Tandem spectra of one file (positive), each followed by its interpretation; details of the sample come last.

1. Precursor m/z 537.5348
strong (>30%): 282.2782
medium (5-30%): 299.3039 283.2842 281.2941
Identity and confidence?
Tentatively N-[2-(hexadecanoylamino)ethyl]hexadecanamide, CCCCCCCCCCCCCCCC(=O)NCCNC(=O)CCCCCCCCCCCCCCC or a related isomer (C34H68N2O2, [M+H]+). Eluted at 393 s.
Ranked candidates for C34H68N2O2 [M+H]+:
  0.68 N-[2-(hexadecanoylamino)ethyl]hexadecanamide, CCCCCCCCCCCCCCCC(=O)NCCNC(=O)CCCCCCCCCCCCCCC
  0.32 not listed
Peaks:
  281.2941 C18H37N2+
  282.2782 C18H36NO+

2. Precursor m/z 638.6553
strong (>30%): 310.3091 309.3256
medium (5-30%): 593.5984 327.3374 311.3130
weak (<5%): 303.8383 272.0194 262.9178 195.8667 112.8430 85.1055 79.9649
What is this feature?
Ranked ion formulas (unconfirmed): C40H84N3O2+ (55% of fragment height). Eluted at 391 s.

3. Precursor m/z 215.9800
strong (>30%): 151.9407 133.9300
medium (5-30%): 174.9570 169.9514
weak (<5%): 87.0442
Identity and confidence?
Likely inorganic or metal-containing ion. Eluted at 387 s.

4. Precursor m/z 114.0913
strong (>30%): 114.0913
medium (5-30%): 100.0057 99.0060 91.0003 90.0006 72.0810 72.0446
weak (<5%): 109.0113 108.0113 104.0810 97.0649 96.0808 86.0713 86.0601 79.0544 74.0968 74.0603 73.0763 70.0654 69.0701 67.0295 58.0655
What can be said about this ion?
Likely formula C6H11NO ([M+H]+, ion C6H12NO+). Eluted at 385 s.

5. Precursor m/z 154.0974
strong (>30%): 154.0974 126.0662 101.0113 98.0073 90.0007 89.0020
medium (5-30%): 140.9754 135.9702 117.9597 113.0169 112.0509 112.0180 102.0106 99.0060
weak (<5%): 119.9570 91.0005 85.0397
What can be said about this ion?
Likely formula C7H11N3O ([M+H]+, ion C7H12N3O+). Eluted at 385 s.

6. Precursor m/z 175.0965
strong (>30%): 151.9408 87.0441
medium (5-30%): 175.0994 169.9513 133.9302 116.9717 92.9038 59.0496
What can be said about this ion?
Ion formula C8H15O4+; adduct and structure open. A better scan would help confirm this. Eluted at 387 s.

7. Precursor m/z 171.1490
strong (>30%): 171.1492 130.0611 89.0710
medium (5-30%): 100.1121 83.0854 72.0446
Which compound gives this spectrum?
Likely formula C9H18N2O ([M+H]+, ion C9H19N2O+). Eluted at 380 s.

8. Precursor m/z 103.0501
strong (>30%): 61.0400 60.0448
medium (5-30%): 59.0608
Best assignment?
Likely Acetylurea, CC(=O)NC(N)=O (C3H6N2O2, [M+H]+). Eluted at 387 s.
Ranked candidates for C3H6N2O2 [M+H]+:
  0.80 Acetylurea, CC(=O)NC(N)=O
  0.20 not listed
Peaks:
  59.0608 C2H7N2+ (loss of CO2)
  60.0448 C2H6NO+ (loss of HNCO)

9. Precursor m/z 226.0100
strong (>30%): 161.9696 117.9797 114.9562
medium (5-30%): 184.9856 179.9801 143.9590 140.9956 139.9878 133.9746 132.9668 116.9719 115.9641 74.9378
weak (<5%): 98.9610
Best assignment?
Likely inorganic or metal-containing ion. Eluted at 384 s.

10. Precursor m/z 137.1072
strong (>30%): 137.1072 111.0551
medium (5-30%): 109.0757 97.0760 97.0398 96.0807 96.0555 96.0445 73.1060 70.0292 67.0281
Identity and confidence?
Ion formula C8H13N2+; adduct and structure open. A better scan would help confirm this. Eluted at 380 s.

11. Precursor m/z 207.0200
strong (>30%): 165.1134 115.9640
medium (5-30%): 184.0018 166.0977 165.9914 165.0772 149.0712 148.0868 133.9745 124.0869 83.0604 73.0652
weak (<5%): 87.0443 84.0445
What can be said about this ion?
No confident match or formula. Eluted at 391 s.

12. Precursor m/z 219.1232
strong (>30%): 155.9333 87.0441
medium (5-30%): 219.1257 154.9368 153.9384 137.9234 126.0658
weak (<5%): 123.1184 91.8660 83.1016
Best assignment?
Best ion formula, uncertain: C11H15N4O+. Another ion of the same compound would help confirm this. Eluted at 389 s.

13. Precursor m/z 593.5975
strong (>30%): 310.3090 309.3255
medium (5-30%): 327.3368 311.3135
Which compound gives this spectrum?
Likely CCCCCCCCCCCCCCCCCC(=O)NCCNC(=O)CCCCCCCCCCCCCCCCC or a close isomer (C38H76N2O2, [M+H]+). Eluted at 393 s.
Ranked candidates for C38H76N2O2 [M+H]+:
  0.75 CCCCCCCCCCCCCCCCCC(=O)NCCNC(=O)CCCCCCCCCCCCCCCCC
  0.25 not listed
Peaks:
  309.3255 C20H41N2+
  310.3090 C20H40NO+
  327.3368 C20H43N2O+

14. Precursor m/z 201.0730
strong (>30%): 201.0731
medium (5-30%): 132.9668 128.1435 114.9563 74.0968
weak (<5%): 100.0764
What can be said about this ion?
No annotation. Eluted at 384 s.

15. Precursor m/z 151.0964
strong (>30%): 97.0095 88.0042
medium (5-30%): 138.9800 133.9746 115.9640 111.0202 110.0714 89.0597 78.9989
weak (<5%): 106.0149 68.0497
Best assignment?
Ion formula C6H15O4+; adduct and structure open. Some main peaks are unassigned, so the spectrum may be mixed. Eluted at 392 s.

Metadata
MS platform: Q Exactive
Method: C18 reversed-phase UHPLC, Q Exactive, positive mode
Run type: blank
Project: EMP 500 Metabolomics
